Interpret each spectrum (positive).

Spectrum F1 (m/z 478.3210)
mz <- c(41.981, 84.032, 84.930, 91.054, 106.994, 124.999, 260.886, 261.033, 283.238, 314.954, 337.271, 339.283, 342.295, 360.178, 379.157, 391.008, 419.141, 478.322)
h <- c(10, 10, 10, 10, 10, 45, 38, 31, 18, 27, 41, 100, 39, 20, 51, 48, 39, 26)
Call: Best ion formula, uncertain: C24H49NO6P+. This scan alone may not settle the call. Retention time: 14.0 min. Energy setting: 20.

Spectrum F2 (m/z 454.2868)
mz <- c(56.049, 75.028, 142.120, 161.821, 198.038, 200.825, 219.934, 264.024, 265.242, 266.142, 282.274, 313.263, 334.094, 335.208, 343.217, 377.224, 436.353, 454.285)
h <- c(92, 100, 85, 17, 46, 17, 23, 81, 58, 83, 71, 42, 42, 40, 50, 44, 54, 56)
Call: Best ion formula, uncertain: C26H41NNaO4+. Another ion of the same compound would help confirm this. Retention time: 14.0 min. Energy setting: 20.

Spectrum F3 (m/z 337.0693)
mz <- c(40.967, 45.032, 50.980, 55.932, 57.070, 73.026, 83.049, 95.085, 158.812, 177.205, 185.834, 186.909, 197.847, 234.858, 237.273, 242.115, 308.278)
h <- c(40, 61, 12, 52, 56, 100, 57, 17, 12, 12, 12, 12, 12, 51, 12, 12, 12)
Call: By mass alone: 57.070 C4H9+, 45.032 C2H5O+. Retention time: 14.1 min. Energy setting: 20.

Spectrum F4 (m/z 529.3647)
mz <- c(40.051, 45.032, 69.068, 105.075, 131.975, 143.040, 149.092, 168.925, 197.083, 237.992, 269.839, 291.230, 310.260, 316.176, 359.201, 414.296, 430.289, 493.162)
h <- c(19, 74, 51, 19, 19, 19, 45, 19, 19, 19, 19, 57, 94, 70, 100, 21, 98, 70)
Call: By mass alone: 69.068 C5H9+, 45.032 C2H5O+. Retention time: 14.1 min. Energy setting: 20.

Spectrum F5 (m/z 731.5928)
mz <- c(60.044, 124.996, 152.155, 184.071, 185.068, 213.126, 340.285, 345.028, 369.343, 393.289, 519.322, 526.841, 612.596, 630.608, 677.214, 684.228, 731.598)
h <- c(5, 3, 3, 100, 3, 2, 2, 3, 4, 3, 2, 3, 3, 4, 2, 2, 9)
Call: The ion is C41H84N2O6P+. Likely class: Sphingolipids. This scan alone may not settle the call. Confidence 0.95. Retention time: 14.2 min. Energy setting: 20.

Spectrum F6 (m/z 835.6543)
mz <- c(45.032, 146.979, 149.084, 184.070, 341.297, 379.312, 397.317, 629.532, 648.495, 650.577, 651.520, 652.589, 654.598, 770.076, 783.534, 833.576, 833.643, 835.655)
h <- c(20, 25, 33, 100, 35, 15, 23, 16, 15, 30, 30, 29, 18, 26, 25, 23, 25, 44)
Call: Best ion formula, uncertain: C47H93N2NaO6P+. Another ion of the same compound would help confirm this. Confidence 0.73. Retention time: 14.2 min. Energy setting: 20.

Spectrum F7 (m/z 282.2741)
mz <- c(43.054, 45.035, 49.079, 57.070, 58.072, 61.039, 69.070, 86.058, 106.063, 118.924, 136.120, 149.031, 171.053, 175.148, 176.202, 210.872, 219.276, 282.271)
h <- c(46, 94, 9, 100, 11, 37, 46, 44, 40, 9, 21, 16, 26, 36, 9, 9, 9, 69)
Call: By mass alone: 69.070 C5H9+, 57.070 C4H9+, 45.035 C2H5O+, 43.054 C3H7+. Candidate ion formulas, none certain: C18H36NO+ (score 0.34, explains 47%). Retention time: 14.2 min. Energy setting: 20.

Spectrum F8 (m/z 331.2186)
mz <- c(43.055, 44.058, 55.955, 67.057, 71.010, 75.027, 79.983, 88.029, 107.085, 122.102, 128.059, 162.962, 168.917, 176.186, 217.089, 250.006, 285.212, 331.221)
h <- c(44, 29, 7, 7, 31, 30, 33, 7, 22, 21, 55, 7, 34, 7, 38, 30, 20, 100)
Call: Losses from the precursor: CH2O2 to 285.212. By mass alone: 43.055 C3H7+. Retention time: 14.2 min. Energy setting: 20.

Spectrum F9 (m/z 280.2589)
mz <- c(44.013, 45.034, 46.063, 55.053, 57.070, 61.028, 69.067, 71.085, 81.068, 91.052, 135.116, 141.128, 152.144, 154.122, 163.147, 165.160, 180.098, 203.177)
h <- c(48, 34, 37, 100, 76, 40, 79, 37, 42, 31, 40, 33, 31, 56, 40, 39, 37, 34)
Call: Best ion formula, uncertain: C18H34NO+. This scan alone may not settle the call. Confidence 0.74. Retention time: 14.4 min. Energy setting: 20.

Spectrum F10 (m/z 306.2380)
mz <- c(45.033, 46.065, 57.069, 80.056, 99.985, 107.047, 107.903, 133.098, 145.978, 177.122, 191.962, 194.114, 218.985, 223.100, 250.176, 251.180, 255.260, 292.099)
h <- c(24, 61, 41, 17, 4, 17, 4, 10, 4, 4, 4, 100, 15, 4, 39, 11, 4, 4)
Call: Losses from the precursor: C4H8 to 250.176. By mass alone: 57.069 C4H9+, 46.065 C2H8N+, 45.033 C2H5O+. Retention time: 14.4 min. Energy setting: 20.

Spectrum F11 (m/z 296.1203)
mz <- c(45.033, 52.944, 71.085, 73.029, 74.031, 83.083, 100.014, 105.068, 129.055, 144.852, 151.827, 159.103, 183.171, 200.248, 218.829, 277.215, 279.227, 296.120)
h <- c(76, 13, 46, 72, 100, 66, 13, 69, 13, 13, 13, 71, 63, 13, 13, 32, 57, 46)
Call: By mass alone: 73.029 C3H5O2+, 71.085 C5H11+, 45.033 C2H5O+. Retention time: 14.4 min. Energy setting: 20.

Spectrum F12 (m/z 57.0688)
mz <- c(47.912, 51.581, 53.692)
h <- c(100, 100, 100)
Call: The ion is C4H9+. Possibly formed in the source. Some main peaks are unassigned, so the spectrum may be mixed. Retention time: 14.4 min. Energy setting: 20.

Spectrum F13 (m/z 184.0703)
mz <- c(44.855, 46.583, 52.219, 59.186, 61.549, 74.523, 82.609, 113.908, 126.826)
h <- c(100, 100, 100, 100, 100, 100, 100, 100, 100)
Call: The ion is C5H15NO4P+. This scan alone may not settle the call. Some main peaks are unassigned, so the spectrum may be mixed. Retention time: 14.5 min. Energy setting: 20.

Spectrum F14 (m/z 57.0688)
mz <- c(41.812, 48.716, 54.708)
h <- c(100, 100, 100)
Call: Best ion formula, uncertain: C4H9+. Possibly formed in the source. Some main peaks are unassigned, so the spectrum may be mixed. Retention time: 14.5 min. Energy setting: 20.

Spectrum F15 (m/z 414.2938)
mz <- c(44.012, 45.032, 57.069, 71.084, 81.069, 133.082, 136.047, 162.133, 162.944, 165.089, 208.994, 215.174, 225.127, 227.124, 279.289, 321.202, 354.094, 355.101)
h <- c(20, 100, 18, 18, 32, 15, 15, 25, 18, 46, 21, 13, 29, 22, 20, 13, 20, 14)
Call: By mass alone: 71.084 C5H11+, 57.069 C4H9+, 45.032 C2H5O+. Candidate ion formulas, none certain: C21H40N3O5+ (score 0.11, explains 73%). Retention time: 14.5 min. Energy setting: 20.

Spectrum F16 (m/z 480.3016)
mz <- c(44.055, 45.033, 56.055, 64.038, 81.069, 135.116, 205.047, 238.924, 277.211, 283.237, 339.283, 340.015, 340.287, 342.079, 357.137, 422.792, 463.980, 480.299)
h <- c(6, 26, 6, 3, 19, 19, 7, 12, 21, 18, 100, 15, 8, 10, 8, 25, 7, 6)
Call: Losses from the precursor: C2H8NO4P to 339.283. Best ion formula, uncertain: C23H47NO7P+. Likely class: Glycerophospholipids. This scan alone may not settle the call. Confidence 0.81. Retention time: 14.5 min. Energy setting: 20.

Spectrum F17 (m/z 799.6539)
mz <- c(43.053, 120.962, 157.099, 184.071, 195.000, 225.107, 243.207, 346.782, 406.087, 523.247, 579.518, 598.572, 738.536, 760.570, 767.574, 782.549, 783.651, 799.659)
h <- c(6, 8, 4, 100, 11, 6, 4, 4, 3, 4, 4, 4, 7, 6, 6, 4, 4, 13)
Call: Probably SM 41:2;O2, C46H91N2O6P, as [M+H]+. This scan alone may not settle the call. Confidence 0.87. Retention time: 14.5 min. Energy setting: 20.

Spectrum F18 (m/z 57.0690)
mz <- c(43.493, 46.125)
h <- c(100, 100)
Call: Best ion formula, uncertain: C4H9+. Possibly formed in the source. Some main peaks are unassigned, so the spectrum may be mixed. Retention time: 14.6 min. Energy setting: 20.

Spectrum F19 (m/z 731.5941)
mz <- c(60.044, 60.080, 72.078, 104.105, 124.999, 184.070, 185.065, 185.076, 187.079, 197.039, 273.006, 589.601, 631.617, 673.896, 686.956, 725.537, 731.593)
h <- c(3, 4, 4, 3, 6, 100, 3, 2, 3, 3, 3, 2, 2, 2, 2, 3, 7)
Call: The ion is C41H84N2O6P+. This scan alone may not settle the call. Retention time: 14.6 min. Energy setting: 20.

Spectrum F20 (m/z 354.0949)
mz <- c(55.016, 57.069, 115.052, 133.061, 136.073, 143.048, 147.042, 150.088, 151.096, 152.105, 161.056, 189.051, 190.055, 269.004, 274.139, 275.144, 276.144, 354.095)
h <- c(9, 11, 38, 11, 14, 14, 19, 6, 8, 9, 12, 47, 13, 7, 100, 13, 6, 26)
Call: Losses from the precursor: SO3 to 274.139. Assigned ions: 274.139 C16H20NO3+, 147.042 C9H7O2+, 115.052 C9H7+. Ion C16H20NO6S+, likely [M+H]+ of C16H19NO6S; structure open. Confidence 0.90. Retention time: 14.6 min. Energy setting: 20.

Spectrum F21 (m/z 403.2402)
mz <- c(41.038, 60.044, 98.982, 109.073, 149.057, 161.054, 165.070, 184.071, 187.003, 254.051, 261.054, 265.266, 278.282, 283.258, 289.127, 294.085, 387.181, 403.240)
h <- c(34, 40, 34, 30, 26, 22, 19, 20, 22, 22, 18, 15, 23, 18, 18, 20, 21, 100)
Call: By mass alone: 60.044 C2H6NO+, 41.038 C3H5+. Retention time: 14.6 min. Energy setting: 20.

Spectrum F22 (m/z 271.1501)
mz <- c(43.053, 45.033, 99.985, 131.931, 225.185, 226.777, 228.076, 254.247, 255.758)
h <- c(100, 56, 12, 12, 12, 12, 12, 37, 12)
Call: By mass alone: 45.033 C2H5O+, 43.053 C3H7+. Retention time: 14.6 min. Energy setting: 20.

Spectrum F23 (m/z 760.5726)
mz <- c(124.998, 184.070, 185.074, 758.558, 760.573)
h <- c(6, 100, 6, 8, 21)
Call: Tentatively the lipid PC 34:1 (C42H82NO8P, [M+H]+). This scan alone may not settle the call. Confidence 0.62. Retention time: 14.6 min. Energy setting: 20.

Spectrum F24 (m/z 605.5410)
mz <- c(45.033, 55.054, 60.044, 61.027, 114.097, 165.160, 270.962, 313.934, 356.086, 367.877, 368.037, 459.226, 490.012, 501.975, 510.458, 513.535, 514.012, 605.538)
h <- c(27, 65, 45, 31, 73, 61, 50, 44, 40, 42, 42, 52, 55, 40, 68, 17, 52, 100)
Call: By mass alone: 61.027 C2H5O2+, 60.044 C2H6NO+, 55.054 C4H7+, 45.033 C2H5O+. Retention time: 14.6 min. Energy setting: 20.

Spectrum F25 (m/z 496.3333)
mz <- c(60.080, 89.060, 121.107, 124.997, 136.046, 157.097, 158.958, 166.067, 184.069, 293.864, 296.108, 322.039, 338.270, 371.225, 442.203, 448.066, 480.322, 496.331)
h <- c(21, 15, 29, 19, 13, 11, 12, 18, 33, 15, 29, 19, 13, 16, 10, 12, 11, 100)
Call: Best ion formula, uncertain: C24H51NO7P+. This scan alone may not settle the call. Retention time: 14.6 min. Energy setting: 20.

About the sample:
Organism: Homo sapiens
Acquired on: Bruker TIMS tof MS
Material: urine
Extract: untreated raw urine
Run details: sample source: Urine; chromatography: Reversed phase; Bruker Intensity Solo 1.8 C18-2 (2.1 × 100 mm 1.8 μm 90 Å); factor: Metabolite peak Area
Data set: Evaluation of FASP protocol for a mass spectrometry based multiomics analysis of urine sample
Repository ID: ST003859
